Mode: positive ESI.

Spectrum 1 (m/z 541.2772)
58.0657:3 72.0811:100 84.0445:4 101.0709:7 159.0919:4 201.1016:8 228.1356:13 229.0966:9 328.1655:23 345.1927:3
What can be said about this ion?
Low-mass fragments fit 101.0709 C4H9N2O+, 72.0811 C4H10N+. Ranked ion formulas (unconfirmed): C27H37N6O6+ (score 0.08, explains 86%). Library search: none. Observed at 4.8 min.

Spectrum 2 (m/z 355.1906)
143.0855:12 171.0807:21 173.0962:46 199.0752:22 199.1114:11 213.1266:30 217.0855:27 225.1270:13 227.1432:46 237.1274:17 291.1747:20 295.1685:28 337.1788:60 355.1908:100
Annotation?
Composition C22H27O4+; not identified further. Observed at 4.1 min.
Fragment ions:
  143.0855: C11H11+
  171.0807: C12H11O+
  173.0962: C12H13O+
  199.0752: C13H11O2+
  199.1114: C14H15O+
  213.1266: C15H17O+
  217.0855: C13H13O3+
  225.1270: C16H17O+
  227.1432: C16H19O+
  237.1274: C17H17O+
  291.1747: C21H23O+
  295.1685: C20H23O2+
  355.1908: C22H27O4+ (precursor)
Chance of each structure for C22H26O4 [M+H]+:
  CC(C=CC1(O)C(C)=C(Cc2ccccc2)C(=O)CC1(C)C)=CC(=O)O (42%)
  C=CC1Cc2cc(OC)ccc2C2CCC3C(CC4OC(=O)CC43O)C12 (6%)
  something else (52%)

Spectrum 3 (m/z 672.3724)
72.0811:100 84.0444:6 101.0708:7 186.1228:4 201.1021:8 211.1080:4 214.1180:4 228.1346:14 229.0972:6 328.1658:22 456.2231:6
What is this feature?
Low-mass fragments fit 101.0708 C4H9N2O+, 84.0444 C4H6NO+, 72.0811 C4H10N+. No confident formula. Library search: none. Observed at 4.7 min.

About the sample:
Acquired on: Q Exactive
Preparation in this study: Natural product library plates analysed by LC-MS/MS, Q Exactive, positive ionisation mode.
Sample metadata: method: Q Exactive, positive mode; material: natural product library plate
Study: NIH NPAC ACONN Natural Products - Q-Exactive - Positive
Tags: Natural Products
MassIVE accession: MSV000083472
